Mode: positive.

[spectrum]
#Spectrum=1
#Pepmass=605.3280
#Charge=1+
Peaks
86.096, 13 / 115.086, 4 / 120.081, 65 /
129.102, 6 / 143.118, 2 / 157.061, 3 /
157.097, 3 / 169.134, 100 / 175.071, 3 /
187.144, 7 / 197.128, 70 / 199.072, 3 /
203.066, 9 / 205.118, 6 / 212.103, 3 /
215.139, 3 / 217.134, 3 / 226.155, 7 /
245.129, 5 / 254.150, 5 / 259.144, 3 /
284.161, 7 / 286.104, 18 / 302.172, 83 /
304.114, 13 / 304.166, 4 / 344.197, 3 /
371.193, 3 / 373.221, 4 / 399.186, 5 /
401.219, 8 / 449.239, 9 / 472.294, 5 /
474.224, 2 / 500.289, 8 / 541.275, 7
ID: By mass alone: 120.081 C8H10N+, 86.096 C5H12N+. Often a marker: 120.081 (phenylalanine immonium); isomers are possible. Candidate ion formulas, none certain: C28H49N2O12+ (91% of fragment height). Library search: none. It comes off at 244 s.

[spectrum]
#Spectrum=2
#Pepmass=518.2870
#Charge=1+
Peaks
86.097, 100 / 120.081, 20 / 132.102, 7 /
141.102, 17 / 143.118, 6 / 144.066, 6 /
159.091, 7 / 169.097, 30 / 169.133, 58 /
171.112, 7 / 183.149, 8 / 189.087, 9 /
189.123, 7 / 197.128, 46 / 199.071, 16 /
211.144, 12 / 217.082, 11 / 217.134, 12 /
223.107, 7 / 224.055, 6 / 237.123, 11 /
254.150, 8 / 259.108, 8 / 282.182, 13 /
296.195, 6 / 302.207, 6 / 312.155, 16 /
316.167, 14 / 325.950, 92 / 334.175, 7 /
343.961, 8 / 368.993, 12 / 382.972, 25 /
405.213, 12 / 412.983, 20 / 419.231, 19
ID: By mass alone: 169.097 C8H13N2O2+, 159.091 C10H11N2+, 144.066 C6H10NO3+, 143.118 C7H15N2O+, 141.102 C7H13N2O+, 132.102 C6H14NO2+, 120.081 C8H10N+, 86.097 C5H12N+. Often a marker: 120.081 (phenylalanine immonium), 86.097 (leucine or isoleucine immonium); isomers are possible. No confident formula. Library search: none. It comes off at 244 s.

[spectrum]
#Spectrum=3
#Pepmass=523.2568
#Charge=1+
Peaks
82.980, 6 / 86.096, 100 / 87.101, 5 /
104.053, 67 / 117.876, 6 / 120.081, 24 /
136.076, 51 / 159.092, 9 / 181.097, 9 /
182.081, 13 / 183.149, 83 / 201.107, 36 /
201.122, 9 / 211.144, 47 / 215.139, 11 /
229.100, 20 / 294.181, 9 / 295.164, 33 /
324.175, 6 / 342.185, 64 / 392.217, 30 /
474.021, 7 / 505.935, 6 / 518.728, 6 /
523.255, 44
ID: By mass alone: 159.092 C10H11N2+, 136.076 C8H10NO+, 120.081 C8H10N+, 86.096 C5H12N+. Often a marker: 136.076 (tyrosine immonium), 120.081 (phenylalanine immonium), 86.096 (leucine or isoleucine immonium); isomers are possible. No confident formula. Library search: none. It comes off at 247 s.

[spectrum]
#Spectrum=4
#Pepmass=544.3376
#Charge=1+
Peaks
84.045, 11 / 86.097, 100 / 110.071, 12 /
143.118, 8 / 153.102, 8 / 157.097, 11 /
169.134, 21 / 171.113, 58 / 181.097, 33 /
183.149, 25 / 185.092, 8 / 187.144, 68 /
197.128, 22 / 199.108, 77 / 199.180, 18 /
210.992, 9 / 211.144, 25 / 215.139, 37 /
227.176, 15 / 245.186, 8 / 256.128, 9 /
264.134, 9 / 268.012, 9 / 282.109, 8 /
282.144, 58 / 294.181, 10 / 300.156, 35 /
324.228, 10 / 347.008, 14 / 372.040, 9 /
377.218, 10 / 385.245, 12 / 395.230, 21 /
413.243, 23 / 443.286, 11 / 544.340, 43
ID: By mass alone: 169.134 C9H17N2O+, 153.102 C8H13N2O+, 110.071 C5H8N3+, 86.097 C5H12N+, 84.045 C4H6NO+. Often a marker: 86.097 (leucine or isoleucine immonium); isomers are possible. Candidate ion formulas, none certain: C30H46N3O6+ (97% of fragment height). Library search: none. It comes off at 248 s.

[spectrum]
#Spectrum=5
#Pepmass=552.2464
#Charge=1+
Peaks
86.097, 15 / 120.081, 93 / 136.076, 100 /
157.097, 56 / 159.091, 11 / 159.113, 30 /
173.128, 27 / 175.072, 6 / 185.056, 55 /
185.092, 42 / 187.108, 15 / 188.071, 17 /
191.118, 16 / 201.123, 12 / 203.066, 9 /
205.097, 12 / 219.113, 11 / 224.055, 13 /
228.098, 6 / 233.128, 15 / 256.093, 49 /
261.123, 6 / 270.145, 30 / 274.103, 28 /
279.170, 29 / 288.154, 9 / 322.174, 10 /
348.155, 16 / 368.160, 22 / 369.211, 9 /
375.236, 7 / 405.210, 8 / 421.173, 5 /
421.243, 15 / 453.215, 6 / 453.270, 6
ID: Ion formula probably C28H34N5O7+. Estimated probability 0.60. It comes off at 252 s.
Annotated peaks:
  86.097 C5H12N+
  120.081 C8H10N+
  136.076 C8H10NO+
  157.097 C7H13N2O2+
  159.091 C10H11N2+
  159.113 C7H15N2O2+
  173.128 C8H17N2O2+
  175.072 C6H11N2O4+
  185.056 C7H9N2O4+
  185.092 C8H13N2O3+
  187.108 C8H15N2O3+
  188.071 C11H10NO2+
  191.118 C11H15N2O+
  201.123 C9H17N2O3+
  203.066 C7H11N2O5+
  205.097 C11H13N2O2+
  219.113 C12H15N2O2+
  224.055 C10H10NO5+
  228.098 C9H14N3O4+
  233.128 C13H17N2O2+
  256.093 C10H14N3O5+
  261.123 C14H17N2O3+
  270.145 C12H20N3O4+
  274.103 C10H16N3O6+
  279.170 C15H23N2O3+
  288.154 C12H22N3O5+
  348.155 C17H22N3O5+
  368.160 C20H22N3O4+
  421.173 C19H25N4O7+
Chance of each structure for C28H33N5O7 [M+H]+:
  NC(Cc1ccc(O)cc1)C(=O)NC1CC=CCC(C(=O)O)NC(=O)C(Cc2ccccc2)NC(=O)CNC1=O: 29%
  other: 71%

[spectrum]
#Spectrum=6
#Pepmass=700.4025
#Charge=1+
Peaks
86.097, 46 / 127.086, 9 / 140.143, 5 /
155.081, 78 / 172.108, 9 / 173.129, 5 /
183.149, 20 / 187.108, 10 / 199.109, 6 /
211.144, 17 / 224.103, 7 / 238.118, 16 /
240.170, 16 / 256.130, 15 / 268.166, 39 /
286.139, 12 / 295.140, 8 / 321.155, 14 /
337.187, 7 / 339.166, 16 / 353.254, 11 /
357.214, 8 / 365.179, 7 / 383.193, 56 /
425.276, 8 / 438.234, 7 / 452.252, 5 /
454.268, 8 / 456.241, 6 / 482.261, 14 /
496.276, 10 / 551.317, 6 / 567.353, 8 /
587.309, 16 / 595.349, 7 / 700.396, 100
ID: By mass alone: 172.108 C7H14N3O2+, 155.081 C7H11N2O2+, 140.143 C9H18N+, 86.097 C5H12N+. Often a marker: 86.097 (leucine or isoleucine immonium); isomers are possible. Candidate ion formulas, none certain: C34H58N3O12+ (100% of fragment height). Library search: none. It comes off at 253 s.

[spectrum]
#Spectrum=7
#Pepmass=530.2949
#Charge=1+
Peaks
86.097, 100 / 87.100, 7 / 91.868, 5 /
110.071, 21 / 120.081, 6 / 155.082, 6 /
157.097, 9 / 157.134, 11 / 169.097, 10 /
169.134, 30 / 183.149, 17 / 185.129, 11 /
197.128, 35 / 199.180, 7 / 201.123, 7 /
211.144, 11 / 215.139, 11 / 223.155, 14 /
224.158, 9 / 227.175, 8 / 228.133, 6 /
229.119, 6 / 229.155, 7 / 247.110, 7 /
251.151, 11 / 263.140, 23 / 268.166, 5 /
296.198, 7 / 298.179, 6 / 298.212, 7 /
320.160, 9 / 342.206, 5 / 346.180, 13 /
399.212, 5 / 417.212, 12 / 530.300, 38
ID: By mass alone: 169.134 C9H17N2O+, 157.134 C8H17N2O+, 155.082 C7H11N2O2+, 120.081 C8H10N+, 110.071 C5H8N3+, 86.097 C5H12N+. Often a marker: 110.071 (histidine immonium), 86.097 (leucine or isoleucine immonium); isomers are possible. No confident formula. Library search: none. It comes off at 254 s.

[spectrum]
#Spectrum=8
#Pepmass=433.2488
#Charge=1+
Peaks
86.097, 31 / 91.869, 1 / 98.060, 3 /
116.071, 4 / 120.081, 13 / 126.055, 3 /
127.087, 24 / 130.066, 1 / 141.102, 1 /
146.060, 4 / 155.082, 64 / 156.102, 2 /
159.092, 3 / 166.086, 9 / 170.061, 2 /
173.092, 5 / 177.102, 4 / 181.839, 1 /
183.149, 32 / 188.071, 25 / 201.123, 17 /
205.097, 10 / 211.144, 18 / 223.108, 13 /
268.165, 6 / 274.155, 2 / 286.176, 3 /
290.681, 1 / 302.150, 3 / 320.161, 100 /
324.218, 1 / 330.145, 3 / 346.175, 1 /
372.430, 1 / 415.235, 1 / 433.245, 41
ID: By mass alone: 173.092 C7H13N2O3+, 155.082 C7H11N2O2+, 127.087 C6H11N2O+, 120.081 C8H10N+, 86.097 C5H12N+. Often a marker: 86.097 (leucine or isoleucine immonium); isomers are possible. No confident formula. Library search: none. It comes off at 257 s.

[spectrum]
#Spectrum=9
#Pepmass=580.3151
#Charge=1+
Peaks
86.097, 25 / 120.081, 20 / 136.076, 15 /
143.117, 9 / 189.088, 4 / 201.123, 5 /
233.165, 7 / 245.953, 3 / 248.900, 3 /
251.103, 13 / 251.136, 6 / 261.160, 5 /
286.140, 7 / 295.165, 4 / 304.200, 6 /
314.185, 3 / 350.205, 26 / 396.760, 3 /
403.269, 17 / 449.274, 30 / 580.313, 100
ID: C26H47N5NaO6S+; most likely C26H47N5O6S as [M+Na]+. No structure assigned. This ion alone may not settle the call. Estimated probability 0.76. It comes off at 261 s.
Annotated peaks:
  86.097 C5H12N+
  120.081 C8H10N+
  136.076 C8H10NO+
  143.117 C7H15N2O+
  189.088 C10H14NaO2+
  201.123 C9H17N2O3+
  233.165 C14H21N2O+
  251.136 C11H20N2NaO3+
  295.165 C15H23N2O4+
  304.200 C15H27N3NaO2+
  580.313 precursor

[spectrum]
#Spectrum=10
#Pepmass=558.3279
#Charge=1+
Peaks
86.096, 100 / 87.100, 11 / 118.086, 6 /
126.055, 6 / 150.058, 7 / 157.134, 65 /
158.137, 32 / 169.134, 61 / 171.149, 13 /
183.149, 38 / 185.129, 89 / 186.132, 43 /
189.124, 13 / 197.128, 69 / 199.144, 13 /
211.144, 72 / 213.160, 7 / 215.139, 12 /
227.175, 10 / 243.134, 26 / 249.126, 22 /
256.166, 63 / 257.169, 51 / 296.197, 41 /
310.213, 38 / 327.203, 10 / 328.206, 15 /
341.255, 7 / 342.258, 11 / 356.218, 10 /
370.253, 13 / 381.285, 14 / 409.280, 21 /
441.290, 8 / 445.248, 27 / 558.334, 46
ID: By mass alone: 171.149 C9H19N2O+, 169.134 C9H17N2O+, 157.134 C8H17N2O+, 118.086 C5H12NO2+, 86.096 C5H12N+. Often a marker: 86.096 (leucine or isoleucine immonium); isomers are possible. No confident formula. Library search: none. It comes off at 262 s.

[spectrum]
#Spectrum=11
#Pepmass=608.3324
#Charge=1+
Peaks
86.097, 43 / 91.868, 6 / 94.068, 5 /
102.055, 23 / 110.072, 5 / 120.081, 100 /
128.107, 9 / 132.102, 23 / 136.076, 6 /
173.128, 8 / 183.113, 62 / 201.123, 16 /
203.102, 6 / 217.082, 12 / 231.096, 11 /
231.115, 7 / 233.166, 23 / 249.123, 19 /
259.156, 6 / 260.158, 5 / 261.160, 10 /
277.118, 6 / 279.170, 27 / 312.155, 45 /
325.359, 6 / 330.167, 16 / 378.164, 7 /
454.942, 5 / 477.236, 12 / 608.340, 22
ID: C29H46N5O9+; most likely C29H45N5O9 as [M+H]+. No structure assigned. Estimated probability 0.86. It comes off at 270 s.
Annotated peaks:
  86.097 C5H12N+
  102.055 C4H8NO2+
  110.072 C5H8N3+
  120.081 C8H10N+
  128.107 C7H14NO+
  132.102 C6H14NO2+
  136.076 C8H10NO+
  173.128 C8H17N2O2+
  183.113 C9H15N2O2+
  201.123 C9H17N2O3+
  203.102 C8H15N2O4+
  217.082 C8H13N2O5+
  231.096 C7H13N5O4+•
  233.166 C14H21N2O+
  249.123 C13H17N2O3+
  259.156 C14H19N4O+
  261.160 C15H21N2O2+
  277.118 C14H17N2O4+
  279.170 C15H23N2O3+
  312.155 C14H22N3O5+
  330.167 C14H24N3O6+

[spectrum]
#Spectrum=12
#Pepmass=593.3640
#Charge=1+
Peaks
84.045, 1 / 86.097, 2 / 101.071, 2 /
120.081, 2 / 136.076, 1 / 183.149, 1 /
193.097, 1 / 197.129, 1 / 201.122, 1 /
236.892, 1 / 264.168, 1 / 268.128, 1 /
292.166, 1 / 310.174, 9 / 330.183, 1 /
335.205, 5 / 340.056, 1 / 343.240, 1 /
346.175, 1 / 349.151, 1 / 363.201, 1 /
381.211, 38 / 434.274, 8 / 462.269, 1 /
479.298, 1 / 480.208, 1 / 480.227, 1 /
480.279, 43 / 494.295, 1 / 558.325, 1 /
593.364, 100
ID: Ion formula probably C27H50N6NaO7+. Estimated probability 0.51. It comes off at 270 s.
Annotated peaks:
  86.097 C5H12N+
  101.071 C4H9N2O+
  120.081 C8H10N+
  434.274 C20H37N5NaO4+
  480.279 C21H39N5NaO6+
  593.364 precursor

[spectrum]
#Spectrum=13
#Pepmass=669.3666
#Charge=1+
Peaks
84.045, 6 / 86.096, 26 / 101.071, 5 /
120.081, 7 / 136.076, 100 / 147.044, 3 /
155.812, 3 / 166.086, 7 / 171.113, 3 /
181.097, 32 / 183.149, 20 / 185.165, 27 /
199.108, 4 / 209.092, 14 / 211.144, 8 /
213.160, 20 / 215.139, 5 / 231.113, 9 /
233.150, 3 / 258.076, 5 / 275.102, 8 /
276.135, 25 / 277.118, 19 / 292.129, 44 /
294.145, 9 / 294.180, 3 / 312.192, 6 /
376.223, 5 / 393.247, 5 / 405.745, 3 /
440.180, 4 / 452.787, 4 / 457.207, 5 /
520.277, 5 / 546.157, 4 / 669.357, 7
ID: By mass alone: 136.076 C8H10NO+, 120.081 C8H10N+, 101.071 C4H9N2O+, 86.096 C5H12N+, 84.045 C4H6NO+. Often a marker: 136.076 (tyrosine immonium), 86.096 (leucine or isoleucine immonium); isomers are possible. No confident formula. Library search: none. It comes off at 270 s.

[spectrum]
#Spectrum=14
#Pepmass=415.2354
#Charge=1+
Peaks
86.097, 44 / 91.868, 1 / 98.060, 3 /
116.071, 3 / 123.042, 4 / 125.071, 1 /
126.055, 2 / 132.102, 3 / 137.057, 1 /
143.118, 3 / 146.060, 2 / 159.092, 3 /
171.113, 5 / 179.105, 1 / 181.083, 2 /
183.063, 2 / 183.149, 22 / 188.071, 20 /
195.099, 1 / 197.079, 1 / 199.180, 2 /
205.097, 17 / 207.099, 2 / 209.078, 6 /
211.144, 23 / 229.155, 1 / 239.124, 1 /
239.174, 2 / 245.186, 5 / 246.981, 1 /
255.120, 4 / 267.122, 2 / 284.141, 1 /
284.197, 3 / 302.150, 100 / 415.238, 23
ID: Tentatively CC(C)CC(N)C(=O)N1CCCC1C(=O)NC(Cc1c[nH]c2ccccc12)C(=O)O or a related isomer (C22H30N4O4, [M+H]+). Likely class: Carboxylic acids and derivatives. Estimated probability 0.51. It comes off at 271 s.
Annotated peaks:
  86.097 C5H12N+
  171.113 C8H15N2O2+
  183.149 C10H19N2O+
  188.071 C11H10NO2+
  205.097 C11H13N2O2+
  211.144 C11H19N2O2+
  245.186 C12H25N2O3+
  302.150 C16H20N3O3+
  415.238 precursor
Chance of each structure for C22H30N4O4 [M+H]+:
  CC(C)CC(N)C(=O)N1CCCC1C(=O)NC(Cc1c[nH]c2ccccc12)C(=O)O: 25%
  CCC(C)C(N)C(=O)N1CCCC1C(=O)NC(Cc1c[nH]c2ccccc12)C(=O)O: 18%
  other: 57%

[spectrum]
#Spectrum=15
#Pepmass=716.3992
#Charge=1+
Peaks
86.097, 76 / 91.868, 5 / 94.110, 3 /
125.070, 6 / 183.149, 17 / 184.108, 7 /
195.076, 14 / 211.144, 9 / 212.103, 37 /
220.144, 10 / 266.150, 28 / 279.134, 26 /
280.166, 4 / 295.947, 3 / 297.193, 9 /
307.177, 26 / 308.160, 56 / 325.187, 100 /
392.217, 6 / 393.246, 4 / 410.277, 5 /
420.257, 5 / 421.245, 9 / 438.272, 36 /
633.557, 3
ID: Ion formula probably C35H54N7O9+. Estimated probability 0.60. It comes off at 273 s.
Annotated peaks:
  86.097 C5H12N+
  125.070 C6H9N2O+
  183.149 C10H19N2O+
  184.108 C8H14N3O2+
  211.144 C11H19N2O2+
  212.103 C9H14N3O3+
  220.144 C12H18N3O+
  266.150 C13H20N3O3+
  279.134 C14H19N2O4+
  280.166 C14H22N3O3+
  297.193 C14H25N4O3+
  308.160 C15H22N3O4+
  392.217 C20H30N3O5+
  410.277 C20H36N5O4+
  420.257 C16H34N7O6+
Chance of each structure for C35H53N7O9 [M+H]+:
  CC(C)CC(C=O)NC(=O)C(Cc1ccccc1)NC(=O)C(CCC(=O)O)NC(=O)C(CC(C)C)NC(=O)C1CCCN1C(=O)C(N)CC(N)=O: 5%
  CCC(C)C(N)C(=O)N1CCCC1C(=O)NC(CC(C)C)C(=O)NC(CC(N)=O)C(=O)N1CC(O)CC1C(=O)NC(Cc1ccccc1)C(=O)O (in silico): 5%
  CCC(C)C(NC(=O)C1CCCN1C(=O)C(CCC(N)=O)NC(=O)C(N)C(C)C)C(=O)N1CCCC1C(=O)NC(Cc1ccc(O)cc1)C(=O)O: 5%
  other: 85%

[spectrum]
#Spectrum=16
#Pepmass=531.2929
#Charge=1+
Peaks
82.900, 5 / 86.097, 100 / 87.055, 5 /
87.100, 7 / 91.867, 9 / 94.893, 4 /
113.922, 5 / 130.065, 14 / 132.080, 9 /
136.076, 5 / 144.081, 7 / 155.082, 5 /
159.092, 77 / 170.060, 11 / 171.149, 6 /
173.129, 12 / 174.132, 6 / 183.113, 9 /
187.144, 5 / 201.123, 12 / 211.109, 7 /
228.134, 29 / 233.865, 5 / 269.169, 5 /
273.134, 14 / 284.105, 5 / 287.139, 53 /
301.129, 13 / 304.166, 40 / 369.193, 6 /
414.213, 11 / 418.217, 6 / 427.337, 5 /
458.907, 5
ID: Ion formula probably C26H39N6O6+. Estimated probability 0.76. It comes off at 273 s.
Annotated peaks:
  86.097 C5H12N+
  87.055 C3H7N2O+
  130.065 C9H8N+
  132.080 C9H10N+
  136.076 C8H10NO+
  144.081 C10H10N+
  155.082 C7H11N2O2+
  159.092 C10H11N2+
  170.060 C11H8NO+
  171.149 C9H19N2O+
  173.129 C8H17N2O2+
  183.113 C9H15N2O2+
  187.144 C9H19N2O2+
  201.123 C9H17N2O3+
  211.109 C10H15N2O3+
  228.134 C10H18N3O3+
  287.139 C16H19N2O3+
  301.129 C15H17N4O3+
  304.166 C16H22N3O3+
  369.193 C20H25N4O3+
  414.213 C21H28N5O4+

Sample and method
Species: Escherichia coli
Acquired on: Q Exactive
Preparation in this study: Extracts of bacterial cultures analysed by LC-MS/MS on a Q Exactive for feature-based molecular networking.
Strain: Nissle
Title: LC-MS viewer Example Data E. coli Nissel
